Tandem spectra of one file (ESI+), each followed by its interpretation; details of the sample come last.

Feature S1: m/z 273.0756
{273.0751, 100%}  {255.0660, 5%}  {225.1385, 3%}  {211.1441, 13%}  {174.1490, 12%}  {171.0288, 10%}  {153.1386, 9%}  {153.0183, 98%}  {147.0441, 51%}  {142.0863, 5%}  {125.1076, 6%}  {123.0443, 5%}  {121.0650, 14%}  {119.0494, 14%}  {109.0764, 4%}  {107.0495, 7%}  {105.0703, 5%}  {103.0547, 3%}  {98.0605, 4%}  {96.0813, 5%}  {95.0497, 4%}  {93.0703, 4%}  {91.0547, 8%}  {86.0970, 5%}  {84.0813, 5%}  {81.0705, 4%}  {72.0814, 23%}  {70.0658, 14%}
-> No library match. No confident formula. Small ions: 125.1076 C7H13N2+, 121.0650 C8H9O+, 107.0495 C7H7O+, 91.0547 C7H7+, 86.0970 C5H12N+. Retention time: 8.6 min.

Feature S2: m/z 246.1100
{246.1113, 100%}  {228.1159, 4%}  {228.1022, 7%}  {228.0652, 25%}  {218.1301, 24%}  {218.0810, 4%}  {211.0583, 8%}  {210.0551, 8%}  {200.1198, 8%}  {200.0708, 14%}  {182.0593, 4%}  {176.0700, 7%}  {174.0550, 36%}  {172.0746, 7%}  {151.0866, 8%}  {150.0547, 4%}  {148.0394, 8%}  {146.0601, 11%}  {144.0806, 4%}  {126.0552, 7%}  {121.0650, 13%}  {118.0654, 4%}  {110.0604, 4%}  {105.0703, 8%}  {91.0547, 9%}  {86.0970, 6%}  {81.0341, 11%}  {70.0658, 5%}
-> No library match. No confident formula. Small ions: 151.0866 C8H11N2O+, 121.0650 C8H9O+, 105.0703 C8H9+, 91.0547 C7H7+, 81.0341 C5H5O+. Retention time: 8.6 min.

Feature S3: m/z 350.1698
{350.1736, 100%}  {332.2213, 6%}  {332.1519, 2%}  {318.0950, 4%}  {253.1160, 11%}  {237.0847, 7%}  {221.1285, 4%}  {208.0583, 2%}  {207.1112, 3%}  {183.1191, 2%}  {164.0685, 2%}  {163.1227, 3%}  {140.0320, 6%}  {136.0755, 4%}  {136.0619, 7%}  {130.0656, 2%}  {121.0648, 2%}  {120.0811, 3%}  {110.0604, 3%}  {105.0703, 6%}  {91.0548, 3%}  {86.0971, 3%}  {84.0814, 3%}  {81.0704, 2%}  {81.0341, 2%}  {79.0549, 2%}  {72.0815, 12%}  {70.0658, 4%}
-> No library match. No confident formula. Losses from the precursor: C5H7NO3 to 221.1285. Small ions: 136.0755 C8H10NO+, 136.0619 C5H6N5+, 120.0811 C8H10N+, 105.0703 C8H9+, 86.0971 C5H12N+. Retention time: 8.7 min.

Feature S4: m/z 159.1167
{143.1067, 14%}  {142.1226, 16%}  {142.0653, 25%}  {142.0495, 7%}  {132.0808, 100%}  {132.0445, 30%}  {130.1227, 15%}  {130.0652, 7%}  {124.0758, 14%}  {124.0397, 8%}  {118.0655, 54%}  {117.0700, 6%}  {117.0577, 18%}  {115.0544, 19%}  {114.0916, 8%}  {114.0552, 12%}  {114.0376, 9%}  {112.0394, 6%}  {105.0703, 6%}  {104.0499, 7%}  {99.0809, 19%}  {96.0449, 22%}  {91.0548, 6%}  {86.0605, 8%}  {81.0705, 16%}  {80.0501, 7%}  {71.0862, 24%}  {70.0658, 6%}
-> Ion formula probably C12H15+. This ion alone may not settle the call. Much of the strong signal is not assigned to this ion. Retention time: 8.7 min.

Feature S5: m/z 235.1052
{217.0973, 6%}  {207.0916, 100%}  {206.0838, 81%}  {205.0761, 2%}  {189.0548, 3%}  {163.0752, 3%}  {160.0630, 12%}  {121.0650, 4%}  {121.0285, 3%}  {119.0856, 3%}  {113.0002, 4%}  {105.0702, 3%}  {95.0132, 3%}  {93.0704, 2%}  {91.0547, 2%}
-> Ion formula probably C10H16N2NaO3+. This ion alone may not settle the call. Retention time: 8.7 min.

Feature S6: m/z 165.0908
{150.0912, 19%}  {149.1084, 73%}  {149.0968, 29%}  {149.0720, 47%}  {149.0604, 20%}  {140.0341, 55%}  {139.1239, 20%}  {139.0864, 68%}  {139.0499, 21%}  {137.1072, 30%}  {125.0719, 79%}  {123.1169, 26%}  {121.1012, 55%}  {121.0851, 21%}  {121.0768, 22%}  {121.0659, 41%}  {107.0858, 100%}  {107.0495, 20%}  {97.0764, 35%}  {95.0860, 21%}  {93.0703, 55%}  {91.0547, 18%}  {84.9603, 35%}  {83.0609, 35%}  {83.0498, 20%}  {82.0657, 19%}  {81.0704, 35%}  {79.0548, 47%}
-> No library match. No confident formula. Losses from the precursor: CO2 to 121.1012. Small ions: 121.1012 C9H13+, 107.0858 C8H11+, 97.0764 C5H9N2+, 93.0703 C7H9+, 79.0548 C6H7+. Retention time: 8.7 min.

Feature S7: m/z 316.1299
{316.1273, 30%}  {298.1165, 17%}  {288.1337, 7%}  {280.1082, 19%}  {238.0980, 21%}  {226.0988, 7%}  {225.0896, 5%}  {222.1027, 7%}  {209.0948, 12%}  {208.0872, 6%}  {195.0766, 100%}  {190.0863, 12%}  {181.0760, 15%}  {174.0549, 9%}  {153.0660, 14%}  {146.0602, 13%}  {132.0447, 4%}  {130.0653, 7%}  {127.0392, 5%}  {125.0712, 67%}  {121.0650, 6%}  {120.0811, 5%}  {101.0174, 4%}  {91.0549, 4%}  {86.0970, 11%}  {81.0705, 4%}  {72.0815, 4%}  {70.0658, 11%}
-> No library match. Ranked ion formulas (unconfirmed): C16H18N3O4+ (score 0.65, explains 87%). Top candidate: [M+H]+ of C16H17N3O4. Under C16H18N3O4+: fragment formulas: 280.1082 C16H14N3O2+, 238.0980 C14H12N3O+, 195.0766 C9H11N2O3+, 125.0712 C6H9N2O+. Losses from the precursor: 2 H2O to 280.1082. Retention time: 8.7 min.

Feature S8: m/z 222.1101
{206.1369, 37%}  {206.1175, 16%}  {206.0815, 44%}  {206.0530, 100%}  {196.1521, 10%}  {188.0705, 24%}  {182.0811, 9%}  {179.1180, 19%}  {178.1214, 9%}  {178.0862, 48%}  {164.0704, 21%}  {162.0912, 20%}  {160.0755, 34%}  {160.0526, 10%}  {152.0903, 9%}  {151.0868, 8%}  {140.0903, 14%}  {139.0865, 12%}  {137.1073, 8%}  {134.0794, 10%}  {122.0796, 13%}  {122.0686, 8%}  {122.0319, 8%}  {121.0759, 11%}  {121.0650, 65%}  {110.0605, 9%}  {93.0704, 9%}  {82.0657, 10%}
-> Ion formula probably C10H17NNaO3+. This ion alone may not settle the call. Much of the strong signal is not assigned to this ion. Retention time: 8.7 min.

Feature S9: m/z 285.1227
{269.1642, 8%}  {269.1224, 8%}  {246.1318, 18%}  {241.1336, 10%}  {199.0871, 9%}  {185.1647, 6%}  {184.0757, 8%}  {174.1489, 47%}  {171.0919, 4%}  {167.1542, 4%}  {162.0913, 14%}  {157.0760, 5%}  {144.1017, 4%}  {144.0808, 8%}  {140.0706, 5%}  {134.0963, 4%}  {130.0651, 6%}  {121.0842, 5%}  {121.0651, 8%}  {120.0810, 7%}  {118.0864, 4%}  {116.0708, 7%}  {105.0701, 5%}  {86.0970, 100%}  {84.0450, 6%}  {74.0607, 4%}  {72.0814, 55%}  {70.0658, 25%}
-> Ion formula probably C16H17N2O3+. A better scan would help confirm this. Retention time: 8.7 min.

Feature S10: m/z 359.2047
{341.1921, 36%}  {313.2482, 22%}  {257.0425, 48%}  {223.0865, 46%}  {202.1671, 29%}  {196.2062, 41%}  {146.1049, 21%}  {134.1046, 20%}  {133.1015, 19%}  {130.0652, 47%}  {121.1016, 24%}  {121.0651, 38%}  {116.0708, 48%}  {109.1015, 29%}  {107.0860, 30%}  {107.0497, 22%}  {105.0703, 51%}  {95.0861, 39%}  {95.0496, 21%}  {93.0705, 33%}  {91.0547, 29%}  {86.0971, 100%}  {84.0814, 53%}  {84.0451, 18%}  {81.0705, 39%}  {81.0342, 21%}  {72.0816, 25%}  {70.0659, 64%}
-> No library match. No confident formula. Small ions: 130.0652 C9H8N+, 116.0708 C5H10NO2+, 105.0703 C8H9+, 86.0971 C5H12N+, 84.0814 C5H10N+. Retention time: 8.7 min.

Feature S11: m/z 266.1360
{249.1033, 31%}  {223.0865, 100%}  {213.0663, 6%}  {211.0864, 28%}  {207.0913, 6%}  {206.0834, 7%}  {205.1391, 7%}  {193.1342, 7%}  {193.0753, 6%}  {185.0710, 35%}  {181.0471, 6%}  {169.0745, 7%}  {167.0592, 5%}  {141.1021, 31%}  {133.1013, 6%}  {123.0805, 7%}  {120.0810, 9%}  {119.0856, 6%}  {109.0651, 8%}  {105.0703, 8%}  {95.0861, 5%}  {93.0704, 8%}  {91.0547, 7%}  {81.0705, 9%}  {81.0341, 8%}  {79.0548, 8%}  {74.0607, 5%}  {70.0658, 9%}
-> Ion formula probably C12H21NNaO4+. A better scan would help confirm this. Much of the strong signal is not assigned to this ion. Retention time: 8.8 min.

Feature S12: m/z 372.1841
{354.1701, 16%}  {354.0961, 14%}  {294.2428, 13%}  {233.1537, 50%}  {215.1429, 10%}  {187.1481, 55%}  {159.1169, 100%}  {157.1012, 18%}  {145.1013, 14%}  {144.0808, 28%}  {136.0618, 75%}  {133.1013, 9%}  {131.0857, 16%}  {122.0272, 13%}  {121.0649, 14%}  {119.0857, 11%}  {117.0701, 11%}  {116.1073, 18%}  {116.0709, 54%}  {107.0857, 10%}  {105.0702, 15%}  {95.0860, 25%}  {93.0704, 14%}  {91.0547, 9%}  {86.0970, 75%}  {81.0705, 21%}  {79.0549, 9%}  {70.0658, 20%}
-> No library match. No confident formula. Small ions: 159.1169 C12H15+, 144.0808 C10H10N+, 136.0618 C5H6N5+, 116.0709 C5H10NO2+, 86.0970 C5H12N+. Retention time: 8.8 min.

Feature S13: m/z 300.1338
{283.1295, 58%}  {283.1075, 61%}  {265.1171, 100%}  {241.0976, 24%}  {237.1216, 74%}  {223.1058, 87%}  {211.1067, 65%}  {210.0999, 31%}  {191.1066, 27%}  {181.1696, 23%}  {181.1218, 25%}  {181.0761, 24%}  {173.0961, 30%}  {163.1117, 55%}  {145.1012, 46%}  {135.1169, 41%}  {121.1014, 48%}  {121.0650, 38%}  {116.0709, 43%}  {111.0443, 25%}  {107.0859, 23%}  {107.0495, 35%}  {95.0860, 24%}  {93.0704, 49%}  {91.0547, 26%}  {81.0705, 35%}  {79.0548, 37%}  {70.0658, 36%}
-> Ion formula probably C16H18N3O3+. A better scan would help confirm this. Retention time: 8.8 min.

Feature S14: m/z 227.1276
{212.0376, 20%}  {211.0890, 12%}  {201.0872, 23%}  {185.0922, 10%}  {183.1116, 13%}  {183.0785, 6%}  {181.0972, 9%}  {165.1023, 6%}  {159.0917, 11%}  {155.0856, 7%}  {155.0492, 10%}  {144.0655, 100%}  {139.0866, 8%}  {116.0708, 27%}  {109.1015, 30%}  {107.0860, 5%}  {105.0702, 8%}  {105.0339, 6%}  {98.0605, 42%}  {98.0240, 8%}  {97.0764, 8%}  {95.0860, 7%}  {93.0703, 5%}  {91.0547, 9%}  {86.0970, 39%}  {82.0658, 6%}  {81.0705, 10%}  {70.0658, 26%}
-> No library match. No confident formula. Small ions: 159.0917 C10H11N2+, 109.1015 C8H13+, 91.0547 C7H7+, 86.0970 C5H12N+, 81.0705 C6H9+. Retention time: 8.8 min.

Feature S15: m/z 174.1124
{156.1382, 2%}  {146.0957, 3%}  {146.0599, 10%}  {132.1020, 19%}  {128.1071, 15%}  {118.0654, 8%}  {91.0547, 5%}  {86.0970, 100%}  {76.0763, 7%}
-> Tentatively N-acetyl-l-leucine, CC(=O)NC(CC(C)C)C(=O)O or a related isomer (C8H15NO3, [M+H]+). Likely class: Carboxylic acids and derivatives. Retention time: 8.8 min.
Ranked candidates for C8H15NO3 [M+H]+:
- N-acetyl-l-leucine, CC(=O)NC(CC(C)C)C(=O)O: 56%
- N-Acetyl-allo-isoleucine, CCC(C)C(NC(C)=O)C(=O)O: 6%
- something else: 38%

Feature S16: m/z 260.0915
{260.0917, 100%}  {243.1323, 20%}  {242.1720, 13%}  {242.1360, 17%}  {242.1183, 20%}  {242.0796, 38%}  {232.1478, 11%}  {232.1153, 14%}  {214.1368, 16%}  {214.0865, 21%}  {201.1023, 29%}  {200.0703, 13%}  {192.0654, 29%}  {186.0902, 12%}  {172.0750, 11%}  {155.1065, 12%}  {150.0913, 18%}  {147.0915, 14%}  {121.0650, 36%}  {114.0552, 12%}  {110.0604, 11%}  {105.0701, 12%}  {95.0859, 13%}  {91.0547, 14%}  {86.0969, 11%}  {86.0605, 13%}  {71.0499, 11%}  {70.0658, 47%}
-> Ion formula probably C14H14NO4+. Retention time: 8.8 min.

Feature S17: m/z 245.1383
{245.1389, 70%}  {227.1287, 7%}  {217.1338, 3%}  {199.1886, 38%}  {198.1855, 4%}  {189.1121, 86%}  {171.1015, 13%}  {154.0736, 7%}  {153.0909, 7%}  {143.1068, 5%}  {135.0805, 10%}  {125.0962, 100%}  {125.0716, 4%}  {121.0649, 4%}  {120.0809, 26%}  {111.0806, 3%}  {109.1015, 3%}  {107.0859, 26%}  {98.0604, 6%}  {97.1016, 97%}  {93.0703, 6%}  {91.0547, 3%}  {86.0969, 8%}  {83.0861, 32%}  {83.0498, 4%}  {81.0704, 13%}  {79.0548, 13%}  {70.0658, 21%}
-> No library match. No confident formula. Losses from the precursor: C6H10O5 to 83.0861. Small ions: 125.0962 C8H13O+, 120.0809 C8H10N+, 107.0859 C8H11+, 97.1016 C7H13+, 83.0861 C6H11+. Retention time: 8.8 min.

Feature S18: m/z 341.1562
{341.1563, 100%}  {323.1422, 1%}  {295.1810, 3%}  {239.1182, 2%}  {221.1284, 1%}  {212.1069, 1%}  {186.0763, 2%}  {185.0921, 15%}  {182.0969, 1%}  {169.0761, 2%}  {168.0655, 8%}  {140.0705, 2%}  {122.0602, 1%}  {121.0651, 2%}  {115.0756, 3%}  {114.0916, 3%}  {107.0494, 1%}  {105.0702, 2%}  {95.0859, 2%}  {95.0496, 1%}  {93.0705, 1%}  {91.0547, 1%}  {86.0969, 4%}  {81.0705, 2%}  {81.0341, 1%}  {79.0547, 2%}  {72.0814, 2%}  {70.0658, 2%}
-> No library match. No confident formula. Small ions: 115.0756 C6H11O2+, 114.0916 C6H12NO+, 105.0702 C8H9+, 86.0969 C5H12N+, 81.0705 C6H9+. Retention time: 8.8 min.

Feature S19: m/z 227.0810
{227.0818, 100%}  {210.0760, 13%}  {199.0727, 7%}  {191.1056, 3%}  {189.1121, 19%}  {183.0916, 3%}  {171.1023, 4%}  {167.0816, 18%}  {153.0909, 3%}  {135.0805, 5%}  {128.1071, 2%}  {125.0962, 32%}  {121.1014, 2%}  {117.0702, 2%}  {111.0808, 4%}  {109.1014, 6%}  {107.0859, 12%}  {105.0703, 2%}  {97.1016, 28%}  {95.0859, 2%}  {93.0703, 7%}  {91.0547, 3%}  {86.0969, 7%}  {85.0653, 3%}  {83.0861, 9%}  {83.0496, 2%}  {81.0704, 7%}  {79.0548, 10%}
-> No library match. No confident formula. Small ions: 107.0859 C8H11+, 93.0703 C7H9+, 86.0969 C5H12N+, 81.0704 C6H9+, 79.0548 C6H7+. Retention time: 8.9 min.

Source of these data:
Mass spectrometer: Q Exactive
Run type: medium control
Medium: MYM
Extract: methanol
Data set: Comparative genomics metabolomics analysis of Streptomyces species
